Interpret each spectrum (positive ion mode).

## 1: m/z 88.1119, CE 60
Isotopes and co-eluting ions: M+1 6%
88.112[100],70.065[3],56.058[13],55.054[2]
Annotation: Best ion formula, uncertain: C5H14N+. Retention time: 12.9 min.

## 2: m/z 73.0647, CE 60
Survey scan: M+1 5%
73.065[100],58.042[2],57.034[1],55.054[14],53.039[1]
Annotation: Likely formula C4H8O ([M+H]+, ion C4H9O+). Retention time: 12.9 min.
Possible structures for C4H8O [M+H]+ (probability): Butanone, CCC(C)=O 0.33; 2-methylpropanal, CC(C)C=O 0.11; not listed 0.56
Peak formulas, by exact mass: 73.065: C4H9O+ (precursor); 57.034: C3H5O+ (loss of CH4); 55.054: C4H7+ (loss of H2O)

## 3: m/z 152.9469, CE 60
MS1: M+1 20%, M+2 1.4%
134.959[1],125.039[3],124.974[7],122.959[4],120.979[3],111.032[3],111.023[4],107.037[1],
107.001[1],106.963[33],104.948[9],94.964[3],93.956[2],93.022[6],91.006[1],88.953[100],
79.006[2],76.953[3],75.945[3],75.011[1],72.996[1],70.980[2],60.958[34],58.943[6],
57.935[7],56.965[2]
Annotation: Likely inorganic or metal-containing ion. Retention time: 12.9 min.

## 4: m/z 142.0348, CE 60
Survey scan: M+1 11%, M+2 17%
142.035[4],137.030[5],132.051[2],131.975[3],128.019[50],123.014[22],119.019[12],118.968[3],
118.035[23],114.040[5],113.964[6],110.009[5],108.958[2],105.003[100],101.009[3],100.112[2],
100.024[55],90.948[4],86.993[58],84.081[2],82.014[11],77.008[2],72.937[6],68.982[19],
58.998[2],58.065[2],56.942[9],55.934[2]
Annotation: Precursor loses C2H2O to 100.024, C2H4O2 to 82.014. Retention time: 12.9 min.

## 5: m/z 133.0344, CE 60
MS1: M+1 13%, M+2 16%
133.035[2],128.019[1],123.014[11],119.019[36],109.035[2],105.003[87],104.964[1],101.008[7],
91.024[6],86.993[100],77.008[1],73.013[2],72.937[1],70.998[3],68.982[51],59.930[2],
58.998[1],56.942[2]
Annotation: Likely magnesium adduct ion: MgC3H9O4+. Retention time: 12.9 min.

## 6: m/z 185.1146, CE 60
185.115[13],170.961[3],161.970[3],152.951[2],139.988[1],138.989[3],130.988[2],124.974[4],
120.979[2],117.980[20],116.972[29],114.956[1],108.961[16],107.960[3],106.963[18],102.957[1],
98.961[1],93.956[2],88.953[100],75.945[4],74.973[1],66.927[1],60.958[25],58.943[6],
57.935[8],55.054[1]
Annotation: Likely inorganic or metal-containing ion. The spectrum may be mixed. Retention time: 12.9 min.

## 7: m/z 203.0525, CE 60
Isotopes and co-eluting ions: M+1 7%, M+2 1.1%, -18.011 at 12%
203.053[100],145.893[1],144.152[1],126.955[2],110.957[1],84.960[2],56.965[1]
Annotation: Likely inorganic or metal-containing ion. A better scan would help confirm this. Retention time: 13.0 min.

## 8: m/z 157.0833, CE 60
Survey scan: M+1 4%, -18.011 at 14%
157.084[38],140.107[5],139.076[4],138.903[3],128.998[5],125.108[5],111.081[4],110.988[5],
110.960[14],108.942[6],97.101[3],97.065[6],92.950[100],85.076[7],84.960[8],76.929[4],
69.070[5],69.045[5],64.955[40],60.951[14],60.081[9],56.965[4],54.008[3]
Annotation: Fragments with one fitting formula: 85.076 C4H9N2+. Retention time: 13.0 min.

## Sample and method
Species: Cormus domestica
Mass spectrometer: Thermo Q Exactive Orbitrap
Study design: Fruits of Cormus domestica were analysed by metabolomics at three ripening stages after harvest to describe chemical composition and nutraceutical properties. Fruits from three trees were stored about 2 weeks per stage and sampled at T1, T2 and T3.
Method: positive mode, data-dependent top5 MS2
Extract: ethanol:water 4:1
Material: fruit
Time: T2 (ripening stage 2)
This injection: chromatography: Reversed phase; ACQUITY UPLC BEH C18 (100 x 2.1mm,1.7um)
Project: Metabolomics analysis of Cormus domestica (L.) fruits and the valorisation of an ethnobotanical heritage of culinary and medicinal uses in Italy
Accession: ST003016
